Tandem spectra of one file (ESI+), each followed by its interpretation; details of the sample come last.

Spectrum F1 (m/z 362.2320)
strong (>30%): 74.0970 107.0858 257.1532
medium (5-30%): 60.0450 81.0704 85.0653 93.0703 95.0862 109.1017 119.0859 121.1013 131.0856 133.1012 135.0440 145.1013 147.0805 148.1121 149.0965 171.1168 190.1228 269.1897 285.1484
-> Best ion formula, uncertain: C21H32NO4+. Retention time: 205 s.

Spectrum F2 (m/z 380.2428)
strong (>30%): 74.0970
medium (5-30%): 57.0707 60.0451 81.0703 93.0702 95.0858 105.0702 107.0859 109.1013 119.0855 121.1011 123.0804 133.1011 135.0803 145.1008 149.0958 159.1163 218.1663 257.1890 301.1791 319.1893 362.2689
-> Best ion formula, uncertain: C21H34NO5+. Retention time: 206 s.

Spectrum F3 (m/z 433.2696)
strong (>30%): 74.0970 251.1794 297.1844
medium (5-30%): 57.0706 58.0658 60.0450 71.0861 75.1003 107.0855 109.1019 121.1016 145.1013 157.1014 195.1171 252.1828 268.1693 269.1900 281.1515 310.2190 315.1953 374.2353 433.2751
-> Best ion formula, uncertain: C24H37N2O5+. Retention time: 209 s.

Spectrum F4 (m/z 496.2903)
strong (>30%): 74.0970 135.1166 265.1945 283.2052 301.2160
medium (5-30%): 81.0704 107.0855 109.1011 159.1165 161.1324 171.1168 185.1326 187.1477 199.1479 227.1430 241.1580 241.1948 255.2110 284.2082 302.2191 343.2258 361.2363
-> Best ion formula, uncertain: C26H42NO8+. Retention time: 209 s.

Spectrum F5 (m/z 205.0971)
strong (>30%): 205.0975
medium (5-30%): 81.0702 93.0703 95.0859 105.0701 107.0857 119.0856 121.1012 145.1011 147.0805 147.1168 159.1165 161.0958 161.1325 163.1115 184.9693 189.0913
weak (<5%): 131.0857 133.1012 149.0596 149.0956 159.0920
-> Best ion formula, uncertain: C11H13N2O2+. Retention time: 209 s.

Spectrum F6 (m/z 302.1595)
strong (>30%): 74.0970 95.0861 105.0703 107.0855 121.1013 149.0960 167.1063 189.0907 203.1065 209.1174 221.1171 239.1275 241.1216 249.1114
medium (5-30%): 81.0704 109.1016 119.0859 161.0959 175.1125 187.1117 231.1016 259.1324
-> Best ion formula, uncertain: C14H24NO6+. Retention time: 215 s.

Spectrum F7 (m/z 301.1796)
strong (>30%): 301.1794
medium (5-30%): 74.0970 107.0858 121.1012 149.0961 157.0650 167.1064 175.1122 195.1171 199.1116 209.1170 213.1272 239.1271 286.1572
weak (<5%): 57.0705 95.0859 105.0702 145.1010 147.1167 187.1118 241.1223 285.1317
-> The ion is C19H25O3+. This scan alone may not settle the call. Retention time: 217 s.

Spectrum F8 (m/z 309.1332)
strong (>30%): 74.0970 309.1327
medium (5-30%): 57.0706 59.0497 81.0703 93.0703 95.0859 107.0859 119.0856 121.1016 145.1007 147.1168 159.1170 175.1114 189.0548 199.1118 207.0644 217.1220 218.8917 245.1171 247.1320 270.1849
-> Ion C16H21O6+, likely [M+H]+ of C16H20O6; structure open. Retention time: 219 s.

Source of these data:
Source given for the study: environmental samples
Instrument: Q Exactive HF
Study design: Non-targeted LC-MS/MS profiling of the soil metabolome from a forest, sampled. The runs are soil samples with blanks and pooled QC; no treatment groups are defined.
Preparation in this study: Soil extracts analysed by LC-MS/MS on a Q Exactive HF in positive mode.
Run details: setting: forest; material: forest soil; method: positive mode LC-MS/MS, Q Exactive HF
Study: Tuebingen Forest Soil Meta-Metabolome
MassIVE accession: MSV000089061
